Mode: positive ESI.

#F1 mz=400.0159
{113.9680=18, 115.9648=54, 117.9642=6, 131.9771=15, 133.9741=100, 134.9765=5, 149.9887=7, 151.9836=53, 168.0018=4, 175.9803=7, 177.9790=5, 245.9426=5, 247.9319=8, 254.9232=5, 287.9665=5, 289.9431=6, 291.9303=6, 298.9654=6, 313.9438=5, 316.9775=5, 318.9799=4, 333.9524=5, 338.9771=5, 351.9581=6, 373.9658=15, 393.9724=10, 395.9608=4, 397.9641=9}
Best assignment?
Likely inorganic or metal-containing ion. Confidence 0.80. RT = 12.9 min

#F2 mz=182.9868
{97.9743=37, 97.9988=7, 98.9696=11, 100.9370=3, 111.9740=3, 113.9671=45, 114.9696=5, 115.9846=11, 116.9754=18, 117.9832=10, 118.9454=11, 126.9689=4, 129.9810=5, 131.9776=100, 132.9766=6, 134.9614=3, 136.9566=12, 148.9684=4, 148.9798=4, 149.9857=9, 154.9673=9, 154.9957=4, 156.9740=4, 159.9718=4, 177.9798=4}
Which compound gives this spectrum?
Likely inorganic or metal-containing ion. Confidence 0.80. RT = 12.6 min

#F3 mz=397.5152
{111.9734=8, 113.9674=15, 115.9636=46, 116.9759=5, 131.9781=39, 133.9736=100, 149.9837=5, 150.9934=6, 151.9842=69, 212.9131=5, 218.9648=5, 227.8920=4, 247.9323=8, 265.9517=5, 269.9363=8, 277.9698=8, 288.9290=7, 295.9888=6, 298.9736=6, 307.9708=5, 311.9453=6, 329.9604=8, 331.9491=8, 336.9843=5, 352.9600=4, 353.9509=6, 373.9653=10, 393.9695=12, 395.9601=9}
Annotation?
Likely inorganic or metal-containing ion. Confidence 0.80. RT = 12.9 min

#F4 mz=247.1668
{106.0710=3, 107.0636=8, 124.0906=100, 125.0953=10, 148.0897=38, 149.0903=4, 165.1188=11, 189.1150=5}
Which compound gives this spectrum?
Best ion formula, uncertain: C12H19N6+. This ion alone may not settle the call. Some main peaks are unassigned, so the spectrum may be mixed. RT = 12.2 min

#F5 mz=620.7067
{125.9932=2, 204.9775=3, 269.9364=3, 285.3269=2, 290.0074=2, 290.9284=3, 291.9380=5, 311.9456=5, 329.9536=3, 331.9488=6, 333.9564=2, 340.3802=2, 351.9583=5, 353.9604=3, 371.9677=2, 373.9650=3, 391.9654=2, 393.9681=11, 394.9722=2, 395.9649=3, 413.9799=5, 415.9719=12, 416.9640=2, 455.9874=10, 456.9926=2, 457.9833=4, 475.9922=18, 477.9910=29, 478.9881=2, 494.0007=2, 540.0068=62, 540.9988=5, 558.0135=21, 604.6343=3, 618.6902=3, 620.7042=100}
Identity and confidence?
Likely inorganic or metal-containing ion. Confidence 0.80. RT = 12.1 min

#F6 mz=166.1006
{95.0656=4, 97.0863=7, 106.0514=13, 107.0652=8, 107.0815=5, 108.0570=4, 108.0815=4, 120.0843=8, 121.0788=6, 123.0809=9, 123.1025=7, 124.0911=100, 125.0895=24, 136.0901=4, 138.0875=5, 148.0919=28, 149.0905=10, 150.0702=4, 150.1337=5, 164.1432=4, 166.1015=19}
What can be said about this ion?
Precursor loses H2O to 148.0919, C2H2O to 124.0911. RT = 12.2 min

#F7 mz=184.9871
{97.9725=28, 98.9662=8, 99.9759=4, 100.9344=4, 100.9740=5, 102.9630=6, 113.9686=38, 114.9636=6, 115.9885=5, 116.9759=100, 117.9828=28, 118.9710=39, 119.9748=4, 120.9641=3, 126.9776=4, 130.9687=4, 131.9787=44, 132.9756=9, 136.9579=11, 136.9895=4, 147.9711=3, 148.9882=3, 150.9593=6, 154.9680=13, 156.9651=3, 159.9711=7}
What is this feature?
Likely inorganic or metal-containing ion. Confidence 0.80. RT = 12.4 min

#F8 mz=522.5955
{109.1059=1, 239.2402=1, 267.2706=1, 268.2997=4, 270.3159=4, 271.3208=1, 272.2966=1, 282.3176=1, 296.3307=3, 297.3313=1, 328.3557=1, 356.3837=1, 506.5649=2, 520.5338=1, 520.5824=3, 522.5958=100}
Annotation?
Ion formula C36H76N+; adduct and structure open. This scan alone may not settle the call. Confidence 0.94. RT = 12.1 min.
Peaks: 268.2997 = C18H38N+ | 270.3159 = C18H40N+ | 282.3176 = C19H40N+ | 296.3307 = C20H42N+ | 506.5649 = C35H72N+ (CH4 lost) | 522.5958 = C36H76N+ precursor

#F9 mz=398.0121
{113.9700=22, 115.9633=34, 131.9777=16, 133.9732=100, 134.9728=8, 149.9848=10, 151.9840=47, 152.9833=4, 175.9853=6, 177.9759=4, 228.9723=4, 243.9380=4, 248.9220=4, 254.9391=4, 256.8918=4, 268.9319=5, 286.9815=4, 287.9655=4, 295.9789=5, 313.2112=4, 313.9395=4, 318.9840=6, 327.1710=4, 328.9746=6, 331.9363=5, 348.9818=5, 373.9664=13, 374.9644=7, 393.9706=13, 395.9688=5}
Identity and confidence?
Likely inorganic or metal-containing ion. Confidence 0.80. RT = 12.8 min

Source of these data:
Organism: Trachymyrmex septentrionalis
Instrument: impact
Material: ant
Treatment: Trichoderma sp. JKS1879
Extract: dichloromethane-methanol 2:1
Project: Trachymyrmex septentrionalis fungus garden colonized with Trichoderma sp JKS1879 JKS1921 and JKS1884
